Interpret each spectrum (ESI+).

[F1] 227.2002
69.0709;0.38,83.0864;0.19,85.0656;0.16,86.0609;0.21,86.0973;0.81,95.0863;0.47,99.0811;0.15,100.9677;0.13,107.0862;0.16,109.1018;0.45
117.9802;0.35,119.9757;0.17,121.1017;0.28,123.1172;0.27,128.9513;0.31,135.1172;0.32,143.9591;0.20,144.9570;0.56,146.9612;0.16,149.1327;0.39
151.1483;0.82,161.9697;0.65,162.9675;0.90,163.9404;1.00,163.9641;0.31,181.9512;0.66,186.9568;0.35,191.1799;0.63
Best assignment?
Mass differences fit 2 H2O to 191.1799. Fragments with one fitting formula: 151.1483 C11H19+, 123.1172 C9H15+, 109.1018 C8H13+, 99.0811 C6H11O+, 95.0863 C7H11+, 85.0656 C5H9O+, 83.0864 C6H11+, 69.0709 C5H9+. Eluted at 705 s.

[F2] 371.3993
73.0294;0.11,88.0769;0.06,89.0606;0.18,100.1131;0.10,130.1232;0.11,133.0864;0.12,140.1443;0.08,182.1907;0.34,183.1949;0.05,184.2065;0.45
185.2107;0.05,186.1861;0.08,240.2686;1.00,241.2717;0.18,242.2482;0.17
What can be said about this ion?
Ion C23H51N2O+, likely [M+H]+ of C23H50N2O; structure open. Confidence 0.75. Eluted at 722 s.
Annotated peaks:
  242.2482 C15H32NO+
  240.2686 C16H34N+
  186.1861 C11H24NO+
  184.2065 C12H26N+
  182.1907 C12H24N+
  140.1443 C9H18N+
  130.1232 C7H16NO+
  100.1131 C6H14N+
  88.0769 C4H10NO+

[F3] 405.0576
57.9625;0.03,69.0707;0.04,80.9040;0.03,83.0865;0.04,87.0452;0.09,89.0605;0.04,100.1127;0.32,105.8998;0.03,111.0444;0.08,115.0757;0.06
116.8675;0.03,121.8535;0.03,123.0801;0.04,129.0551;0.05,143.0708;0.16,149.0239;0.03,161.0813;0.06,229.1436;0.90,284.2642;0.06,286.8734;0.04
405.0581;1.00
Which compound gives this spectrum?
Fragments with one fitting formula: 143.0708 C7H11O3+, 129.0551 C6H9O3+, 100.1127 C6H14N+, 87.0452 C4H7O2+. Eluted at 708 s.

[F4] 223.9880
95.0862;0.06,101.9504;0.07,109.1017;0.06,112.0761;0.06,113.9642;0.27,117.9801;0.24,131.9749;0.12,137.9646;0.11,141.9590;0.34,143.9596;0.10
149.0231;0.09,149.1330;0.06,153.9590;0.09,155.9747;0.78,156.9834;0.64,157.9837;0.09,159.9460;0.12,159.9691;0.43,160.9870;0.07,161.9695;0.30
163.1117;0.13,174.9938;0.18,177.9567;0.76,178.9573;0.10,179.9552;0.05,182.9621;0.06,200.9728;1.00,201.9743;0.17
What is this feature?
Likely inorganic or metal-containing ion. Confidence 0.80. Eluted at 698 s.

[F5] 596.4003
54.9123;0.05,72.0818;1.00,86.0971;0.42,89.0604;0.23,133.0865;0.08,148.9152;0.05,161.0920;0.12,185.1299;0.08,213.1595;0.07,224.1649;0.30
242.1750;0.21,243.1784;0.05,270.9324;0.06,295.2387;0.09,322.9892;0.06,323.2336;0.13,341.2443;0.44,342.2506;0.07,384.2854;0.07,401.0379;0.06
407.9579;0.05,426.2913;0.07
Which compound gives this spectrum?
Ion C30H54N5O7+, likely [M+H]+ of C30H53N5O7; structure open. A better scan would help confirm this. Confidence 0.75. Eluted at 656 s.
Annotated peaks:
  384.2854 C20H38N3O4+
  341.2443 C18H33N2O4+
  323.2336 C18H31N2O3+
  295.2387 C17H31N2O2+
  242.1750 C13H24NO3+
  224.1649 C13H22NO2+
  185.1299 C9H17N2O2+
  161.0920 C6H13N2O3+
  86.0971 C5H12N+
  72.0818 C4H10N+

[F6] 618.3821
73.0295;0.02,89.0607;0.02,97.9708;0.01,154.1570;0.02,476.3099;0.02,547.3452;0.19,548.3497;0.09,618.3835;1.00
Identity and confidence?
Tentative composition C30H53N5NaO7+. This ion alone may not settle the call. Eluted at 655 s.

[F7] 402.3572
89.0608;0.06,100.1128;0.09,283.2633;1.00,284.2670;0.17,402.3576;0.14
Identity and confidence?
[M]+ of C23H48NO4; a weak lead is 2-hexadecanoyloxyethyl-bis(2-hydroxyethyl)-methylazanium, CCCCCCCCCCCCCCCC(=O)OCC[N+](C)(CCO)CCO or something close to it. Confidence 0.70. Eluted at 723 s.
Ranked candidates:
  2-hexadecanoyloxyethyl-bis(2-hydroxyethyl)-methylazanium, CCCCCCCCCCCCCCCC(=O)OCC[N+](C)(CCO)CCO as [M]+ 70%
  2-[2-[2-(methylamino)ethoxy]ethoxy]ethyl hexadecanoate, CCCCCCCCCCCCCCCC(=O)OCCOCCOCCNC as [M+H]+ 3%
  other 27%
Annotated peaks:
  402.3576 C23H48NO4+ (precursor)
  283.2633 C18H35O2+
  100.1128 C6H14N+

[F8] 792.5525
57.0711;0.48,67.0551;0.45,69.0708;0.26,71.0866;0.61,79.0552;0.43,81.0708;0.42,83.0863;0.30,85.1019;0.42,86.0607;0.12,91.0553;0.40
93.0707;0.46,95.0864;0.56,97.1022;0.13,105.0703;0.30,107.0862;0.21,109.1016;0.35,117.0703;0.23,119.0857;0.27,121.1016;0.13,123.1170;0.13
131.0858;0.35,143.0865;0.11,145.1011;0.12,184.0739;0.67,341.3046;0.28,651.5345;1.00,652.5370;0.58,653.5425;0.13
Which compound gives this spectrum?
Ion formula C45H79NO8P+; adduct and structure open. Likely class: Glycerophospholipids. Confidence 0.99. Eluted at 724 s.
Annotated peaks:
  341.3046 C21H41O3+
  184.0739 C5H15NO4P+
  145.1011 C11H13+
  143.0865 C11H11+
  131.0858 C10H11+
  123.1170 C9H15+
  121.1016 C9H13+
  119.0857 C9H11+
  117.0703 C9H9+
  109.1016 C8H13+
  107.0862 C8H11+
  105.0703 C8H9+
  97.1022 C7H13+
  95.0864 C7H11+
  93.0707 C7H9+
  91.0553 C7H7+
  86.0607 C4H8NO+
  85.1019 C6H13+
  83.0863 C6H11+
  81.0708 C6H9+
  79.0552 C6H7+
  71.0866 C5H11+
  69.0708 C5H9+
  67.0551 C5H7+
  57.0711 C4H9+

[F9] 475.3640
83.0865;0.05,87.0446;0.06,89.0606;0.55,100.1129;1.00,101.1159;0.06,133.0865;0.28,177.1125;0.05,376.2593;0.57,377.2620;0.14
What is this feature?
Fragments with one fitting formula: 133.0865 C6H13O3+, 100.1129 C6H14N+, 89.0606 C4H9O2+, 87.0446 C4H7O2+. Possible markers: 133.0865 (polyethylene glycol unit), 89.0606 (polyethylene glycol unit). Eluted at 718 s.

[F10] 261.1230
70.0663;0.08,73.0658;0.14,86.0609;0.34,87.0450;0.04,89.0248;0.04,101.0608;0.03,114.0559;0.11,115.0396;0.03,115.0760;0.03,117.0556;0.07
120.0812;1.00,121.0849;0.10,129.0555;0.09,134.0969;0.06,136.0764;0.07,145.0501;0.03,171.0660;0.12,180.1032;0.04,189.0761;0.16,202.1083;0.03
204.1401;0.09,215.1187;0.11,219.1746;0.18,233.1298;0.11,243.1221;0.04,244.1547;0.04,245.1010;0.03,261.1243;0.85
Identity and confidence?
Tentative composition C14H17N2O3+. Likely class: Carboxylic acids and derivatives. Confidence 0.81. Eluted at 663 s.
Annotated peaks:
  261.1243 C14H17N2O3+ (precursor)
  233.1298 C13H17N2O2+ loss of CO
  215.1187 C13H15N2O+ loss of CH2O2
  180.1032 C10H14NO2+ loss of C4H3NO
  136.0764 C8H10NO+
  134.0969 C9H12N+
  129.0555 C6H9O3+
  120.0812 C8H10N+
  117.0556 C5H9O3+
  114.0559 C5H8NO2+
  87.0450 C4H7O2+
  86.0609 C4H8NO+
  73.0658 C4H9O+
  70.0663 C4H8N+

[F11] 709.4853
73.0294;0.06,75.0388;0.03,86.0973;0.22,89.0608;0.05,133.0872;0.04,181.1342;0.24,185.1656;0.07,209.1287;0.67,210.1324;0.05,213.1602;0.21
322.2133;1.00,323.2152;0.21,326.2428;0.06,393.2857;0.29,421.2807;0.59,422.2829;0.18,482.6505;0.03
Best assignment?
Fragments with one fitting formula: 89.0608 C4H9O2+, 86.0973 C5H12N+, 73.0294 C3H5O2+. Possible markers: 86.0973 (leucine or isoleucine immonium). Eluted at 683 s.

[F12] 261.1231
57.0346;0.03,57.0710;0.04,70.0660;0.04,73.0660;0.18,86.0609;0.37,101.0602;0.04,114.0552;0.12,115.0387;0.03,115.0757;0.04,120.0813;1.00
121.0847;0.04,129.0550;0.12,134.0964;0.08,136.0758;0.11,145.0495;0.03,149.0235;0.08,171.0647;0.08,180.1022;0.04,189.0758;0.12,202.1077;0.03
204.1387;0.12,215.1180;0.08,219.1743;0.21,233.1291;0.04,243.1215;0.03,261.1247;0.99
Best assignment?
[M+H]+ of C14H16N2O3; a weak lead is cyclo(Phe-4-Hyp), O=C1C(Cc2ccccc2)N=C(O)C2CC(O)CN12 or something close to it. Likely class: Carboxylic acids and derivatives. Confidence 0.56. Eluted at 710 s.
Ranked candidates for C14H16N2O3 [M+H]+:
  cyclo(Phe-4-Hyp), O=C1C(Cc2ccccc2)N=C(O)C2CC(O)CN12 17%
  cyclo(-L-Phe-D-6-Hyp), O=C1C(Cc2ccccc2)N=C(O)C2(O)CCCN12 7%
  other 76%
Annotated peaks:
  261.1247 C14H17N2O3+ (precursor)
  215.1180 C13H15N2O+ loss of CH2O2
  149.0235 C8H5O3+
  136.0758 C8H10NO+
  134.0964 C9H12N+
  129.0550 C6H9O3+
  120.0813 C8H10N+
  114.0552 C5H8NO2+
  86.0609 C4H8NO+
  73.0660 C4H9O+
  70.0660 C4H8N+

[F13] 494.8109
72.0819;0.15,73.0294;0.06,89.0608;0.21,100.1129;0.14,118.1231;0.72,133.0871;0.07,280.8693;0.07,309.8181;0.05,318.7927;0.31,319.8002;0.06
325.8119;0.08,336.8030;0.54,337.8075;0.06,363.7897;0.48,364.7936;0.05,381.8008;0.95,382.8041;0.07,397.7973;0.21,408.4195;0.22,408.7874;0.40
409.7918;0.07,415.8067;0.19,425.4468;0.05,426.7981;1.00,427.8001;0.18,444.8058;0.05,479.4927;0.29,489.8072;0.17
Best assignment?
Likely inorganic or metal-containing ion. Confidence 0.80. Eluted at 671 s.

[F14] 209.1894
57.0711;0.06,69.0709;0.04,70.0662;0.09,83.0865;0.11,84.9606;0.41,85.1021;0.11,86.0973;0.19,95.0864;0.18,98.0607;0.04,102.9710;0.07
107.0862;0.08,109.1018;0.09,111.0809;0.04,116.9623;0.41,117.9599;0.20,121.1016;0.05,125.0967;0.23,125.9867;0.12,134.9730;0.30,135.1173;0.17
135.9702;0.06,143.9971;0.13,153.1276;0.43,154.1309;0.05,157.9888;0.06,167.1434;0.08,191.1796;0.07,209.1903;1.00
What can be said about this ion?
Mass differences fit H2O to 191.1796, C3H6 to 167.1434, C4H8 to 153.1276. Fragments with one fitting formula: 135.1173 C10H15+, 125.0967 C8H13O+, 121.1016 C9H13+, 111.0809 C7H11O+, 109.1018 C8H13+, 107.0862 C8H11+, 95.0864 C7H11+, 85.1021 C6H13+, 83.0865 C6H11+, 69.0709 C5H9+. Eluted at 656 s.

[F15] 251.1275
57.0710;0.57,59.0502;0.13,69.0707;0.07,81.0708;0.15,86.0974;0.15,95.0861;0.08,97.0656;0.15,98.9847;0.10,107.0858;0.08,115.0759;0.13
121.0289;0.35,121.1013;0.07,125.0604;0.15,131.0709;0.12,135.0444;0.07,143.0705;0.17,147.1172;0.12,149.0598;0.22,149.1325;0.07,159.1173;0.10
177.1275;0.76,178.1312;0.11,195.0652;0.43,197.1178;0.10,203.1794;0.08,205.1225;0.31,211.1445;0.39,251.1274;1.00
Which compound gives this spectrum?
Mass differences fit CH2O2 to 205.1225, C4H8 to 195.0652, C2H2O3 to 177.1275. Fragments with one fitting formula: 159.1173 C12H15+, 149.1325 C11H17+, 147.1172 C11H15+, 131.0709 C6H11O3+, 125.0604 C7H9O2+, 121.1013 C9H13+, 115.0759 C6H11O2+, 107.0858 C8H11+, 97.0656 C6H9O+, 95.0861 C7H11+, 86.0974 C5H12N+, 81.0708 C6H9+, 69.0707 C5H9+. Possible markers: 86.0974 (leucine or isoleucine immonium). Eluted at 704 s.

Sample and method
MS platform: Q Exactive
Run type: blank
Study: Fusarium
Keywords: Co-Culture 10% ICI 100% ICI
Accession: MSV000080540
